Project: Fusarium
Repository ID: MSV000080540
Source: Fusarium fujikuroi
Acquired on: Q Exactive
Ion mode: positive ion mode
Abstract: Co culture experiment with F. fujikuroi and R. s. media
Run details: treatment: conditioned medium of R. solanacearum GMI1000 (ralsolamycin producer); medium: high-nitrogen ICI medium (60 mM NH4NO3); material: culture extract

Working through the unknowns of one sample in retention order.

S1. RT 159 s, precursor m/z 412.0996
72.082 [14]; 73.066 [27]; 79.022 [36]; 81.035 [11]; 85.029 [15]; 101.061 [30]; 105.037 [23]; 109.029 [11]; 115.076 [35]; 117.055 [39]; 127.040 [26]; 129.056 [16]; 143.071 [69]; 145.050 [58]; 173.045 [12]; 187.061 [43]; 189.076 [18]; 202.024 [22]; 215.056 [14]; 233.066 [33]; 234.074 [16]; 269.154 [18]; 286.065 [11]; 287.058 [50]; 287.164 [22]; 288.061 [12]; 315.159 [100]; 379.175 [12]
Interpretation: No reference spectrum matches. Candidate ion formulas, none certain: C17H22N3O5S2+ (95% of fragment height). The first would be C17H21N3O5S2 as [M+H]+. Assuming C17H22N3O5S2+: assigned ions: 286.065 C14H12N3O2S+, 234.074 C8H16N3OS2+, 215.056 C10H15OS2+, 187.061 C8H11O5+, 173.045 C7H9O5+, 145.050 C6H9O4+, 129.056 C6H9O3+, 127.040 C6H7O3+, 117.055 C5H9O3+, 115.076 C6H11O2+, 109.029 C6H5O2+, 105.037 C4H9OS+, 101.061 C5H9O2+, 85.029 C4H5O2+, 81.035 C5H5O+, 79.022 C2H7OS+, 73.066 C4H9O+, 72.082 C4H10N+.

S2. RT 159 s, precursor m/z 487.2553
72.082 [4]; 73.066 [4] [C4H9O+]; 79.022 [4]; 86.061 [16] [C4H8NO+]; 86.097 [7] [C5H12N+]; 101.061 [4]; 111.045 [4]; 115.076 [2]; 117.055 [6] [C5H9O3+]; 120.081 [22] [C8H10N+]; 143.071 [11]; 145.049 [7] [C6H9O4+]; 185.042 [3]; 187.123 [5] [C12H15N2+]; 215.118 [17] [C13H15N2O+]; 227.139 [67] [C11H19N2O3+]; 228.143 [6]; 233.129 [7] [C13H17N2O2+]; 243.112 [2]; 255.048 [9]; 261.028 [3]; 261.124 [100] [C14H17N2O3+]; 262.127 [18]; 285.064 [10] [C13H9N4O4+]; 286.062 [2]
Interpretation: C25H35N4O6+; most likely C25H34N4O6 as [M+H]+. No structure assigned. Likely class: Carboxylic acids and derivatives.
Candidates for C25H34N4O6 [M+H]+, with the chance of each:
- 0.49 Cereusitin A, CC(C)CC1NC(=O)C2CC(O)CN2C(=O)C(Cc2ccccc2)NC(=O)C2CC(O)CN2C1=O
- 0.51 something else

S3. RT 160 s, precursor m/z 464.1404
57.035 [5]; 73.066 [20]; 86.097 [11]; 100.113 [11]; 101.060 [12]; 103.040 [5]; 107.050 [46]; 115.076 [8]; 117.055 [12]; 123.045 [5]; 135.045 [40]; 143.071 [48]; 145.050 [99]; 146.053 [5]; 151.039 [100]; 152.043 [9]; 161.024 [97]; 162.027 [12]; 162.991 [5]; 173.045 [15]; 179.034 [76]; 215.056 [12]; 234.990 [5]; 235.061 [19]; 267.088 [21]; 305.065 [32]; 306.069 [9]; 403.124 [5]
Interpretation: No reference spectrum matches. No formula scored well. Small ions: 117.055 C5H9O3+, 115.076 C6H11O2+, 107.050 C7H7O+, 101.060 C5H9O2+, 100.113 C6H14N+, 86.097 C5H12N+, 73.066 C4H9O+.

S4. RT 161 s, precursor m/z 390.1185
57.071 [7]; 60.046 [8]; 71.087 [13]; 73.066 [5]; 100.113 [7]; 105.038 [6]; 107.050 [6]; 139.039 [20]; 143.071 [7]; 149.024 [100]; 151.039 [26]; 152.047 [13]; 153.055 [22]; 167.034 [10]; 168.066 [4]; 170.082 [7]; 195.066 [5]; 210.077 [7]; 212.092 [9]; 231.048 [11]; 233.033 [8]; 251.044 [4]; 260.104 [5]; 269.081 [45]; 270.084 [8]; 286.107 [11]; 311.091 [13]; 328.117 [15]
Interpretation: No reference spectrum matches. Candidate ion formulas, none certain: C19H20NO8+ (80% of fragment height). Assuming C19H20NO8+: main product ions: 311.091 C18H15O5+, 286.107 C16H16NO4+, 269.081 C16H13O4+, 212.092 C10H14NO4+, 210.077 C10H12NO4+, 195.066 C10H11O4+, 170.082 C8H12NO3+, 168.066 C8H10NO3+, 167.034 C8H7O4+, 153.055 C8H9O3+, 151.039 C8H7O3+, 149.024 C8H5O3+, 139.039 C7H7O3+, 107.050 C7H7O+, 73.066 C4H9O+, 71.087 C5H11+, 60.046 C2H6NO+, 57.071 C4H9+.

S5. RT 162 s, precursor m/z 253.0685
73.066 [36] [C4H9O+]; 89.024 [4] [C3H5O3+]; 101.061 [62] [C5H9O2+]; 102.064 [6]; 107.050 [5] [C7H7O+]; 110.061 [4]; 111.006 [6] [C3H4NaO3+]; 111.045 [7] [C6H7O2+]; 113.964 [6]; 117.055 [15] [C5H9O3+]; 121.029 [8] [C7H5O2+]; 123.044 [4]; 125.024 [4] [C6H5O3+]; 129.055 [17] [C6H9O3+]; 143.071 [100]; 144.074 [9]; 145.086 [4] [C7H13O3+]; 151.039 [5] [C8H7O3+]; 151.073 [8] [C7H12NaO2+]; 159.007 [4]; 165.053 [4] [C7H10NaO3+]; 167.034 [5] [C8H7O4+]; 182.079 [7]; 183.027 [8] [C6H8NaO5+]; 185.965 [4]; 201.077 [5] [C9H13O5+]; 236.090 [5]; 253.068 [15] [C10H14NaO6+ (precursor)]
Interpretation: Ion formula probably C10H14NaO6+. Another ion of the same compound would help confirm this.

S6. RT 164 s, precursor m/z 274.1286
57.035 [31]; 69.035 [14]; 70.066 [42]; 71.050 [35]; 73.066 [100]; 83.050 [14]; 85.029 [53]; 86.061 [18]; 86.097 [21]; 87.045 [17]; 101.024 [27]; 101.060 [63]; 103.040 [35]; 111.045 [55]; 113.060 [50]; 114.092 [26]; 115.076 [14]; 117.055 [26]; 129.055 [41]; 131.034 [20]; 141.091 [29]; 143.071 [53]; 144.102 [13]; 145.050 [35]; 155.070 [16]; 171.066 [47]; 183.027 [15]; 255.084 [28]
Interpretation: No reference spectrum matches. No formula scored well. Precursor loses C8H13NO5 to 71.050. Small ions: 144.102 C7H14NO2+, 141.091 C8H13O2+, 129.055 C6H9O3+, 117.055 C5H9O3+, 115.076 C6H11O2+, 114.092 C6H12NO+, 113.060 C6H9O2+, 111.045 C6H7O2+, 103.040 C4H7O3+, 101.060 C5H9O2+, 101.024 C4H5O3+, 87.045 C4H7O2+, 86.097 C5H12N+, 86.061 C4H8NO+, 85.029 C4H5O2+, 83.050 C5H7O+. Possible markers: 86.097 (leucine or isoleucine immonium).

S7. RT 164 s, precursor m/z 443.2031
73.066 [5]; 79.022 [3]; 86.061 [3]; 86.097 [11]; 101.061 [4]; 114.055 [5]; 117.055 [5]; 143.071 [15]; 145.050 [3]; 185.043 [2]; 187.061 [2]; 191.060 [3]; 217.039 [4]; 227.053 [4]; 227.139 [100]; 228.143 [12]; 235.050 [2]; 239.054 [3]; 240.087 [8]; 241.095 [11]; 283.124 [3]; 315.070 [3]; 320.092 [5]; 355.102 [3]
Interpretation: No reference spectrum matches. No formula scored well. Small ions: 86.097 C5H12N+.

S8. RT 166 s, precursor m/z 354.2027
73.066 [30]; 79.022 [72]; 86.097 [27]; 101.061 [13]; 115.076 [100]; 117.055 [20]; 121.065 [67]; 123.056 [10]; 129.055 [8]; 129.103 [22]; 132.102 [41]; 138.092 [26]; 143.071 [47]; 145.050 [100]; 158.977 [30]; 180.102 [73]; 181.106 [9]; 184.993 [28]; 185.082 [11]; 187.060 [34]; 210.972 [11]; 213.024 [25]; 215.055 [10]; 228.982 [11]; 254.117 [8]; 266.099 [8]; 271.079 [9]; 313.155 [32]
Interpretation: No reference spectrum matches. No formula scored well. Small ions: 138.092 C8H12NO+, 132.102 C6H14NO2+, 129.103 C6H13N2O+, 129.055 C6H9O3+, 123.056 C6H7N2O+, 121.065 C8H9O+, 117.055 C5H9O3+, 115.076 C6H11O2+, 101.061 C5H9O2+, 86.097 C5H12N+. Possible markers: 86.097 (leucine or isoleucine immonium).

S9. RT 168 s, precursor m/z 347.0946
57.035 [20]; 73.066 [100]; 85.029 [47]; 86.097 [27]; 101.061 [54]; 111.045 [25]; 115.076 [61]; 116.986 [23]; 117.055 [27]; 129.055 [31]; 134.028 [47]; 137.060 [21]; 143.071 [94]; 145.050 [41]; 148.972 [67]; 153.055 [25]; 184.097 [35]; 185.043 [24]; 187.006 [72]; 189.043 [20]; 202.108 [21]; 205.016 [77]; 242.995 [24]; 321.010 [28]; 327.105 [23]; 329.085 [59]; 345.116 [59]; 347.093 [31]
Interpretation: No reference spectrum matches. No formula scored well. Precursor loses H2O to 329.085, C6H10O5 to 185.043. Small ions: 129.055 C6H9O3+, 117.055 C5H9O3+, 115.076 C6H11O2+, 111.045 C6H7O2+, 101.061 C5H9O2+, 86.097 C5H12N+, 85.029 C4H5O2+. Possible markers: 86.097 (leucine or isoleucine immonium).

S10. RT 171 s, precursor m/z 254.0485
73.066 [13]; 86.007 [3]; 88.040 [3]; 98.976 [2]; 101.060 [4]; 104.017 [5] [C3H6NOS+]; 107.050 [2]; 114.001 [7] [C4H4NOS+]; 122.061 [7] [C7H8NO+]; 132.012 [100] [C4H6NO2S+]; 133.015 [5]; 133.029 [7] [C8H5O2+]; 134.007 [2]; 143.071 [43]; 144.074 [6]; 153.055 [2]; 158.977 [3]; 160.006 [27] [C5H6NO3S+]; 161.011 [3]; 165.054 [3]; 178.017 [7] [C5H8NO4S+]; 180.048 [5] [C9H10NOS+]; 183.027 [3]; 226.053 [59] [C10H12NO3S+]; 227.056 [8]; 236.038 [4]; 238.106 [4]; 254.048 [7] [C11H12NO4S+ (precursor)]
Interpretation: Ion formula probably C11H12NO4S+.

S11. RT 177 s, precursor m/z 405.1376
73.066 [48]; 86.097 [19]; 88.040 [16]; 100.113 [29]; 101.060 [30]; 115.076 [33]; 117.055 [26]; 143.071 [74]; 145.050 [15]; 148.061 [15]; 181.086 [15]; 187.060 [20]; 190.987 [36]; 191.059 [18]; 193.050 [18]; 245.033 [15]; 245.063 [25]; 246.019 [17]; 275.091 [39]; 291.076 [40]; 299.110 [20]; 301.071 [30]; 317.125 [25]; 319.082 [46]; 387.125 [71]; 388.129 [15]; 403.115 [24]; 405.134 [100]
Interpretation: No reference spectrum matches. No formula scored well. Small ions: 117.055 C5H9O3+, 115.076 C6H11O2+, 101.060 C5H9O2+, 100.113 C6H14N+, 88.040 C3H6NO2+, 86.097 C5H12N+. Possible markers: 86.097 (leucine or isoleucine immonium).

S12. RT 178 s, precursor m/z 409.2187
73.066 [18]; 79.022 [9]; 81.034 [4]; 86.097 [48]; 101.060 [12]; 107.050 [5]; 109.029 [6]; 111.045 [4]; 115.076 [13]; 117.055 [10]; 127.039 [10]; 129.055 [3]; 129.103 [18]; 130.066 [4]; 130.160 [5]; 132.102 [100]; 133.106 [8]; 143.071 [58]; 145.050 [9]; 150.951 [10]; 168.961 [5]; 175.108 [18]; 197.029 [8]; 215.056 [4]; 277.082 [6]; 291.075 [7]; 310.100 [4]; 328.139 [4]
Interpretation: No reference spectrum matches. Candidate ion formulas, none certain: C17H33N2O9+ (76% of fragment height). Small ions: 132.102 C6H14NO2+, 130.160 C8H20N+, 129.103 C6H13N2O+, 127.039 C6H7O3+, 117.055 C5H9O3+, 115.076 C6H11O2+, 109.029 C6H5O2+, 101.060 C5H9O2+, 86.097 C5H12N+. Possible markers: 86.097 (leucine or isoleucine immonium).

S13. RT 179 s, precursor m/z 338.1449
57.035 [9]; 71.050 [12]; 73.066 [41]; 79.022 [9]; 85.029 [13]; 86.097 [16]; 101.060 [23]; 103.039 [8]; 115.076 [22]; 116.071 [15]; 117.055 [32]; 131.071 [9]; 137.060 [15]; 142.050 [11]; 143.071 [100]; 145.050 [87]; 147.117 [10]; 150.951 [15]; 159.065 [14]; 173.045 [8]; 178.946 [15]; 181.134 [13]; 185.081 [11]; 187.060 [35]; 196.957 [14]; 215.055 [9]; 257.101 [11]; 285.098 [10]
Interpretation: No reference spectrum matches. No formula scored well. Small ions: 142.050 C6H8NO3+, 131.071 C6H11O3+, 117.055 C5H9O3+, 116.071 C5H10NO2+, 115.076 C6H11O2+, 103.039 C4H7O3+, 101.060 C5H9O2+, 86.097 C5H12N+, 85.029 C4H5O2+. Possible markers: 86.097 (leucine or isoleucine immonium).

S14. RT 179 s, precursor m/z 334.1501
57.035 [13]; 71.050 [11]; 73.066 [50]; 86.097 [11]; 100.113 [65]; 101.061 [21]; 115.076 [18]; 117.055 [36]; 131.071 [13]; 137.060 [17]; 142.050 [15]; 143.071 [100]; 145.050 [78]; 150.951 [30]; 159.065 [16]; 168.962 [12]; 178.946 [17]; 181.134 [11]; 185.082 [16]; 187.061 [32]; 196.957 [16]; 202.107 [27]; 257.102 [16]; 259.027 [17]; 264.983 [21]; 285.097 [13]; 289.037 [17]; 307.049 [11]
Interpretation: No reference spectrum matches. No formula scored well. Precursor loses C8H13NO5 to 131.071. Small ions: 142.050 C6H8NO3+, 131.071 C6H11O3+, 117.055 C5H9O3+, 115.076 C6H11O2+, 101.061 C5H9O2+, 100.113 C6H14N+, 86.097 C5H12N+.

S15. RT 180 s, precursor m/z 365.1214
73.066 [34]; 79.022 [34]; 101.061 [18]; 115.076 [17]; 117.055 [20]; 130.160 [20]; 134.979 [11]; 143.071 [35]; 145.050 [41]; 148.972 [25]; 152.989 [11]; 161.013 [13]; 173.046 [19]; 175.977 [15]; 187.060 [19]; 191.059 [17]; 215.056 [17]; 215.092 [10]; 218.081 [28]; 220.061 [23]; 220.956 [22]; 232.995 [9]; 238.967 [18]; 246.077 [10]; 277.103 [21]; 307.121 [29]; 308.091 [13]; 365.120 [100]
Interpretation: Ion formula probably C16H22NaO8+. This scan alone may not settle the call.

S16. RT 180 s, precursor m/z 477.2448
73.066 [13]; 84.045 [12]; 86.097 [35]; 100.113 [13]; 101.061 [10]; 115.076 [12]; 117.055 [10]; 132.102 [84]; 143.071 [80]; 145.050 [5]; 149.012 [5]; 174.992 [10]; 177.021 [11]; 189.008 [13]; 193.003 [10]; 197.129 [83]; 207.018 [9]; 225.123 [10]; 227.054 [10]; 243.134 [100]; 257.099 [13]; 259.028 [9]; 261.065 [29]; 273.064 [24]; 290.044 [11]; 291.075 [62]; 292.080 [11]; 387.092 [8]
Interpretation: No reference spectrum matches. No formula scored well. Small ions: 132.102 C6H14NO2+, 117.055 C5H9O3+, 115.076 C6H11O2+, 101.061 C5H9O2+, 100.113 C6H14N+, 86.097 C5H12N+, 73.066 C4H9O+. Possible markers: 86.097 (leucine or isoleucine immonium).

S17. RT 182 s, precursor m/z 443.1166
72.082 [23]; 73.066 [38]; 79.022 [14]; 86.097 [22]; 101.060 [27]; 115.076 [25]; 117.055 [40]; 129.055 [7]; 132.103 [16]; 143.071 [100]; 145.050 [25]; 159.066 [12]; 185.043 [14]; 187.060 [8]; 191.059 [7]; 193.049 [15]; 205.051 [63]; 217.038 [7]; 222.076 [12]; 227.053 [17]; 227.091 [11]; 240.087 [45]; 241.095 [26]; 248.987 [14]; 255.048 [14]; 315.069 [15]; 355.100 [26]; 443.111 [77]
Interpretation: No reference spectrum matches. No formula scored well. Small ions: 159.066 C7H11O4+, 145.050 C6H9O4+, 132.103 C6H14NO2+, 129.055 C6H9O3+, 117.055 C5H9O3+, 115.076 C6H11O2+, 101.060 C5H9O2+, 86.097 C5H12N+. Possible markers: 86.097 (leucine or isoleucine immonium).

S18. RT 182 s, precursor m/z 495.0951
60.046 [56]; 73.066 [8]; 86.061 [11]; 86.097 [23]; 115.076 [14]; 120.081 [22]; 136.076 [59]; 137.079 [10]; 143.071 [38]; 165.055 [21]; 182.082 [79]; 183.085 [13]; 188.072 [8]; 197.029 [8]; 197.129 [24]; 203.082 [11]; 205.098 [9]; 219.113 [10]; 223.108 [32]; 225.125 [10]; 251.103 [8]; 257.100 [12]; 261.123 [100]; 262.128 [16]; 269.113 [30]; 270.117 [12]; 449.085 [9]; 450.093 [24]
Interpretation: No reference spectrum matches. No formula scored well. Small ions: 136.076 C8H10NO+, 120.081 C8H10N+, 115.076 C6H11O2+, 86.097 C5H12N+, 86.061 C4H8NO+. Possible markers: 136.076 (tyrosine immonium), 120.081 (phenylalanine immonium), 86.097 (leucine or isoleucine immonium).

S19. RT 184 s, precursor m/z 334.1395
57.035 [7] [C3H5O+]; 73.066 [25] [C4H9O+]; 76.040 [7] [C2H6NO2+]; 84.045 [17] [C4H6NO+]; 85.029 [8] [C4H5O2+]; 100.113 [64] [C6H14N+]; 101.060 [22] [C5H9O2+]; 111.045 [11] [C6H7O2+]; 115.076 [11] [C6H11O2+]; 117.055 [19] [C5H9O3+]; 120.081 [100] [C8H10N+]; 121.085 [9]; 129.055 [18] [C6H9O3+]; 143.071 [33]; 145.050 [13] [C6H9O4+]; 166.087 [9] [C9H12NO2+]; 169.061 [7] [C7H9N2O3+]; 187.061 [8] [C8H11O5+]; 202.108 [12] [C9H16NO4+]; 204.125 [23]; 219.028 [9]; 220.061 [29] [C11H10NO4+]; 223.107 [8]; 231.113 [83] [C13H15N2O2+]; 232.116 [13]; 259.027 [7]; 289.037 [10]; 307.047 [9]
Interpretation: Ion formula probably C16H20N3O5+.
